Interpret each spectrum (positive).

{"title": 1, "pepmass": 393.2857, "precursor_charge": "1+", "mz": [71.052,133.082,173.040,201.191,239.139,285.187,353.080,355.336,376.256,377.257,378.264,379.204], "ab": [7,7,8,4,11,10,4,5,100,43,26,5], "assignment": ["","","","","C12H19N2O3+","","","","C21H34N3O3+","","",""]}
Call: Ion formula probably C21H37N4O3+. (p = 0.60). Eluted at 125 s.
Ranked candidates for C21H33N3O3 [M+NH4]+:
  CC(C)(C)C(=O)Nc1cc(NC(=O)C(C)(C)C)cc(NC(=O)C(C)(C)C)c1 (0.46)
  other (0.54)

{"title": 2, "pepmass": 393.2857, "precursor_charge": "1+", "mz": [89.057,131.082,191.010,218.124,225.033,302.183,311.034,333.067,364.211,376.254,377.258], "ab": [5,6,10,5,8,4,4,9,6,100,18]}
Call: Ion formula C21H37N4O3+; adduct and structure open. A better scan would help confirm this. Eluted at 125 s.

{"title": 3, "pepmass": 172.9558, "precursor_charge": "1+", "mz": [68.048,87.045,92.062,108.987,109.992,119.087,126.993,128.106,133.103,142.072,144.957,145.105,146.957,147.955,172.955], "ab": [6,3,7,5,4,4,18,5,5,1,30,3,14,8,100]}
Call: Reads as inorganic or metal-containing ion. A better scan would help confirm this. (p = 0.78). Eluted at 131 s.

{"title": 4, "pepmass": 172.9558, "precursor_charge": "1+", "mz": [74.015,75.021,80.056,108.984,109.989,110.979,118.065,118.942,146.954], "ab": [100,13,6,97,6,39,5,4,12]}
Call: Reads as inorganic or metal-containing ion. A better scan would help confirm this. (p = 0.78). Eluted at 131 s.

{"title": 5, "pepmass": 558.4201, "precursor_charge": "1+", "mz": [57.070,69.069,71.086,72.090,73.065,83.083,85.103,87.046,89.061,115.074,133.086,134.087,175.098,224.144,330.318,339.978,413.044,478.772], "ab": [47,12,74,14,16,14,45,18,100,18,15,13,11,9,12,15,10,9], "assignment": ["C4H9+","C5H9+","C5H11+","","C4H9O+","","","","C4H9O2+","C6H11O2+","C6H13O3+","","","C16H18N+","","","",""]}
Call: Tentatively CCCCCCCCCOCCOCCOCCOCCOCCOCCOCCOCCOCCO (C27H56O10, [M+NH4]+). Class: Organooxygen compounds. (p = 0.51). Eluted at 132 s.
Ranked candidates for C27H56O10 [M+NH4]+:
  CCCCCCCCCOCCOCCOCCOCCOCCOCCOCCOCCOCCO (0.51)
  other (0.49)

{"title": 6, "pepmass": 313.3207, "precursor_charge": "1+", "mz": [58.071,60.044,71.087,131.083,142.157,143.167,172.168,173.174,268.257,313.322], "ab": [7,12,9,9,100,5,84,24,5,44], "assignment": ["","C2H6NO+","","","C9H20N+","","C10H22NO+","","","precursor"]}
Call: Likely formula C19H40N2O ([M+H]+, ion C19H41N2O+). A better scan would help confirm this. (p = 0.92). Eluted at 136 s.
Ranked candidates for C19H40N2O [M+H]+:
  CCCCCCCCNCCC(=O)NCCCCCCCC (in silico) (0.14)
  other (0.86)

{"title": 7, "pepmass": 792.5661, "precursor_charge": "1+", "mz": [89.060,89.095,91.075,117.097,131.074,133.086,177.109,186.192,221.135,229.218,256.246,309.187,595.926,751.318,775.525,777.513,783.075,792.567], "ab": [12,2,3,5,2,8,3,2,2,3,1,1,2,2,5,2,1,100], "assignment": ["C4H9O2+","C5H13O+","C4H11O2+","","","C6H13O3+","","","","","","C14H29O7+","","","","","","precursor"]}
Call: Likely formula C38H78O15 ([M+NH4]+, ion C38H82NO15+). A better scan would help confirm this. (p = 0.74). Eluted at 136 s.
Ranked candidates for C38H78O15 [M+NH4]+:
  CCCCCCCCCCOCCOCCOCCOCCOCCOCCOCCOCCOCCOCCOCCOCCOCCOCCO (0.33)
  other (0.67)

{"title": 8, "pepmass": 660.4888, "precursor_charge": "1+", "mz": [57.070,71.086,73.065,85.100,87.043,89.060,90.061,117.090,133.086,141.162,177.107], "ab": [28,21,5,24,12,100,5,6,30,4,7], "assignment": ["C4H9+","C5H11+","C4H9O+","C6H13+","C4H7O2+","C4H9O2+","","C6H13O2+","C6H13O3+","C10H21+",""]}
Call: Tentatively CCCCCCCCCCOCCOCCOCCOCCOCCOCCOCCOCCOCCOCCOCCO or a related isomer (C32H66O12, [M+NH4]+). Class: Organooxygen compounds. (p = 0.60). Eluted at 138 s.
Ranked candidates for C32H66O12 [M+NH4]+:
  CCCCCCCCCCOCCOCCOCCOCCOCCOCCOCCOCCOCCOCCOCCO (0.60)
  other (0.40)

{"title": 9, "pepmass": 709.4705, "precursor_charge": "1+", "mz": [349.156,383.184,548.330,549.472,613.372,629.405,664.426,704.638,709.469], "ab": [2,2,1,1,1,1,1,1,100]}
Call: Ion formula probably C34H70NaO13+. This ion alone may not settle the call. Eluted at 138 s.

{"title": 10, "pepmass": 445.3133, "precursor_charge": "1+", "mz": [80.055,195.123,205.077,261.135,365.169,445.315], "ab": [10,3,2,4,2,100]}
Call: Ion formula probably C22H46NaO7+. This ion alone may not settle the call. Eluted at 141 s.

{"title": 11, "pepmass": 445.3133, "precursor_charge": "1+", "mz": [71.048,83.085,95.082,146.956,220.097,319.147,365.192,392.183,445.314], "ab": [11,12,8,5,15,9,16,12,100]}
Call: Ion formula probably C22H46NaO7+. This ion alone may not settle the call. Eluted at 142 s.

{"title": 12, "pepmass": 762.5570, "precursor_charge": "1+", "mz": [57.068,85.100,89.059,90.060,133.083,177.115,221.132,265.169,353.214,386.188,529.308,570.418,613.432,725.368,745.524,746.530,747.513,762.557], "ab": [1,1,4,1,3,2,1,1,1,2,1,1,1,1,6,2,2,100], "assignment": ["C4H9+","C6H13+","C4H9O2+","","","","C17H17+","","C16H33O8+","","","C28H60NO10+","","","C37H77O14+","","","precursor"]}
Call: Ion formula probably C37H80NO14+. A better scan would help confirm this. (p = 0.79). Eluted at 143 s.

{"title": 13, "pepmass": 762.5570, "precursor_charge": "1+", "mz": [57.069,71.085,73.066,85.101,87.044,89.060,99.115,117.089,133.086,134.089,155.178], "ab": [28,19,8,12,9,100,6,7,24,5,4], "assignment": ["C4H9+","C5H11+","C4H9O+","C6H13+","C4H7O2+","C4H9O2+","","C6H13O2+","C6H13O3+","","C11H23+"]}
Call: Likely formula C37H76O14 ([M+NH4]+, ion C37H80NO14+). Class: Organooxygen compounds. (p = 0.85). Eluted at 143 s.
Ranked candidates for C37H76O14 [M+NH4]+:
  CCCCCCCCCCCOCCOCCOCCOCCOCCOCCOCCOCCOCCOCCOCCOCCOCCO (0.46)
  other (0.54)

{"title": 14, "pepmass": 723.4861, "precursor_charge": "1+", "mz": [362.213,364.228,385.172,386.177,520.816,642.362,709.469,719.312,719.629,720.386,723.488], "ab": [2,1,6,1,1,1,3,1,1,1,100], "assignment": ["","","C15H29O11+","","","","C34H70NaO13+","","","","precursor"]}
Call: Tentatively CCCCCCCCCCCOCCOCCOCCOCCOCCOCCOCCOCCOCCOCCOCCOCCO or a related isomer (C35H72O13, [M+Na]+). This ion alone may not settle the call. (p = 0.62). Eluted at 145 s.

{"title": 15, "pepmass": 723.4861, "precursor_charge": "1+", "mz": [283.143,362.227,385.183,386.185,588.399,709.467,718.967,719.329,723.488], "ab": [1,3,1,2,1,4,1,1,100], "assignment": ["","","","","","C34H70NaO13+","","","precursor"]}
Call: Tentatively CCCCCCCCCCCOCCOCCOCCOCCOCCOCCOCCOCCOCCOCCOCCOCCO or a related isomer (C35H72O13, [M+Na]+). Class: Organooxygen compounds. This ion alone may not settle the call. (p = 0.51). Eluted at 145 s.

{"title": 16, "pepmass": 674.5051, "precursor_charge": "1+", "mz": [57.070,58.073,71.085,73.044,73.070,85.103,87.041,89.060,90.061,97.100,123.114,133.086,185.107,201.237,262.974,400.132,470.718,537.469], "ab": [40,17,30,12,24,26,18,100,12,15,12,46,13,23,13,14,10,8], "assignment": ["C4H9+","","C5H11+","","","","","C4H9O2+","","C7H13+","","C6H13O3+","","","","","",""]}
Call: Tentatively CCCCCCCCCCCOCCOCCOCCOCCOCCOCCOCCOCCOCCOCCOCCO or a related isomer (C33H68O12, [M+NH4]+). Class: Organooxygen compounds. A better scan would help confirm this. (p = 0.51). Eluted at 146 s.
Ranked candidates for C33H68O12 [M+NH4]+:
  CCCCCCCCCCCOCCOCCOCCOCCOCCOCCOCCOCCOCCOCCOCCO (0.36)
  other (0.64)

{"title": 17, "pepmass": 542.4265, "precursor_charge": "1+", "mz": [57.070,71.086,73.062,85.102,87.041,89.060,99.113,117.090,133.085,177.112,221.139,243.230,265.163,287.254,371.226,525.401,526.406,542.429], "ab": [17,26,13,14,7,100,8,7,93,12,11,21,8,16,14,33,13,17], "assignment": ["C4H9+","C5H11+","","C6H13+","","C4H9O2+","","C6H13O2+","C6H13O3+","C8H17O4+","C10H21O5+","C15H31O2+","C12H25O6+","","C16H35O9+","C27H57O9+","","precursor"]}
Call: Tentatively CCCCCCCCCCCOCCOCCOCCOCCOCCOCCOCCOCCO or a related isomer (C27H56O9, [M+NH4]+). Class: Organooxygen compounds. (p = 0.57). Eluted at 147 s.
Ranked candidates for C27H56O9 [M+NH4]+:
  CCCCCCCCCCCOCCOCCOCCOCCOCCOCCOCCOCCO (0.57)
  other (0.43)

{"title": 18, "pepmass": 542.4265, "precursor_charge": "1+", "mz": [57.070,71.085,73.064,83.087,85.101,87.043,89.059,90.062,133.084], "ab": [48,34,10,9,21,10,100,12,19], "assignment": ["C4H9+","C5H11+","C4H9O+","","C6H13+","C4H7O2+","C4H9O2+","",""]}
Call: Tentatively CCCCCCCCCCCOCCOCCOCCOCCOCCOCCOCCOCCO or a related isomer (C27H56O9, [M+NH4]+). Class: Organooxygen compounds. (p = 0.58). Eluted at 147 s.
Ranked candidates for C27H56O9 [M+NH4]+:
  CCCCCCCCCCCOCCOCCOCCOCCOCCOCCOCCOCCO (0.58)
  other (0.42)

{"title": 19, "pepmass": 586.4529, "precursor_charge": "1+", "mz": [71.085,73.065,89.059,131.069,133.082,177.111,221.134,243.234,287.258,309.187,397.097,415.256,416.241,417.249,543.314,569.415,570.427,586.455], "ab": [2,4,19,2,5,2,4,1,2,5,2,2,1,3,3,10,7,100], "assignment": ["C5H11+","C4H9O+","C4H9O2+","C6H11O3+","","C8H17O4+","","","C17H35O3+","C14H29O7+","","C18H39O10+","","","","","","precursor"]}
Call: Ion formula probably C29H64NO10+. (p = 0.53). Eluted at 147 s.
Ranked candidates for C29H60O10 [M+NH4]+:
  CCCCCCCCCCCOCCOCCOCCOCCOCCOCCOCCOCCOCCO (0.14)
  other (0.86)

{"title": 20, "pepmass": 542.4265, "precursor_charge": "1+", "mz": [57.068,71.086,73.064,89.060,99.123,133.084,177.112,199.201,239.142,243.231,283.170,287.253,371.227,393.319,525.326,525.395,527.386,542.427], "ab": [11,11,39,100,9,62,56,11,10,25,19,13,29,11,12,17,14,14], "assignment": ["C4H9+","C5H11+","C4H9O+","C4H9O2+","","C6H13O3+","C8H17O4+","","C17H19O+","C15H31O2+","","","C16H35O9+","C21H45O6+","","C27H57O9+","","precursor"]}
Call: Likely formula C27H56O9 ([M+NH4]+, ion C27H60NO9+). Class: Organooxygen compounds. (p = 0.75). Eluted at 148 s.
Ranked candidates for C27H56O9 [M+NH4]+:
  CCCCCCCCCCCOCCOCCOCCOCCOCCOCCOCCOCCO (0.38)
  CCCCCCCCCCCCOCOCCOCCOCCOCCOCCOCCOCCO (0.15)
  CCCCCCOCCOCCOCCOCCOCCOCCOCCOCCOCCCCC (0.03)
  other (0.44)

{"title": 21, "pepmass": 454.3742, "precursor_charge": "1+", "mz": [55.054,57.070,69.069,71.085,73.064,85.100,89.059,90.060,97.097], "ab": [5,55,13,38,9,13,100,6,8], "assignment": ["C4H7+","C4H9+","C5H9+","C5H11+","C4H9O+","C6H13+","C4H9O2+","",""]}
Call: Tentatively CCCCCCCCCCCOCCOCCOCCOCCOCCOCCO or a related isomer (C23H48O7, [M+NH4]+). Class: Organooxygen compounds. (p = 0.53). Eluted at 149 s.
Ranked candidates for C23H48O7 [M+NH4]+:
  CCCCCCCCCCCOCCOCCOCCOCCOCCOCCO (0.53)
  other (0.47)

{"title": 22, "pepmass": 393.3209, "precursor_charge": "1+", "mz": [57.071,71.085,73.068,85.100,89.058,90.063,99.119,119.083,133.083,134.088,151.097,155.175,177.107,196.130,243.226], "ab": [35,7,6,30,100,10,20,9,26,7,5,6,6,4,7], "assignment": ["C4H9+","C5H11+","","C6H13+","","","","","","","C6H15O4+","","","",""]}
Call: Tentatively 2-[2-[2-[2-(2-undecoxyethoxy)ethoxy]ethoxy]ethoxy]ethanol, CCCCCCCCCCCOCCOCCOCCOCCOCCO or a related isomer (C21H44O6, [M+H]+). Class: Organooxygen compounds. A better scan would help confirm this. (p = 0.51). Eluted at 150 s.
Ranked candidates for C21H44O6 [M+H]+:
  2-[2-[2-[2-(2-undecoxyethoxy)ethoxy]ethoxy]ethoxy]ethanol, CCCCCCCCCCCOCCOCCOCCOCCOCCO (0.51)
  CCCCCCCCCCOCCOCCOCCOCCOCCOC (0.04)
  CCCCCCC(C)CCCOCCOCCOCCOCCOCCO (0.03)
  other (0.42)

{"title": 23, "pepmass": 393.3209, "precursor_charge": "1+", "mz": [57.069,69.068,71.085,84.079,85.103,89.059,90.053,140.068,203.094,227.154,348.206], "ab": [100,8,90,9,5,48,55,14,21,12,13], "assignment": ["C4H9+","","C5H11+","","","","","","","",""]}
Call: Likely formula C21H44O6 ([M+H]+, ion C21H45O6+). A better scan would help confirm this. (p = 0.77). Eluted at 150 s.
Ranked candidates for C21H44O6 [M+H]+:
  2-[2-[2-[2-(2-undecoxyethoxy)ethoxy]ethoxy]ethoxy]ethanol, CCCCCCCCCCCOCCOCCOCCOCCOCCO (0.21)
  CCCCCCCC(C)CCOCCOCCOCCOCCOCCO (0.04)
  CCCCCCCCC(C)COCCOCCOCCOCCOCCO (0.04)
  CCCCCCCCC(CC)OCCOCCOCCOCCOCCO (0.03)
  CCCCCCCCCC(C)OCCOCCOCCOCCOCCO (0.03)
  other (0.65)

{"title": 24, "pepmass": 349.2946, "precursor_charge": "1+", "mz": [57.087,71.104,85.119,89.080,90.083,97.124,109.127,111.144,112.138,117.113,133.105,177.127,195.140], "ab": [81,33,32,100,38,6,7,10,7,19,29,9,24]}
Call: Ion formula C19H41O5+; adduct and structure open. A better scan would help confirm this. Some main peaks are unassigned, so the spectrum may be mixed. Eluted at 151 s.

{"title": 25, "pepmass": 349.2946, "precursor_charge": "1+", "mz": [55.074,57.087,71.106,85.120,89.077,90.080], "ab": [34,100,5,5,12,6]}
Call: Ion formula C19H41O5+; adduct and structure open. A better scan would help confirm this. Some main peaks are unassigned, so the spectrum may be mixed. Eluted at 151 s.

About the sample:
Sample origin: Antarctic bacteria
Instrument: Agilent QTOF
This injection: medium: SCA; treatment: untreated control
Title: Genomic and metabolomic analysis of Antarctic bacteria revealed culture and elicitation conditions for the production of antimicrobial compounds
Tags: Metabolome, Antarctic, Bacteria
Repository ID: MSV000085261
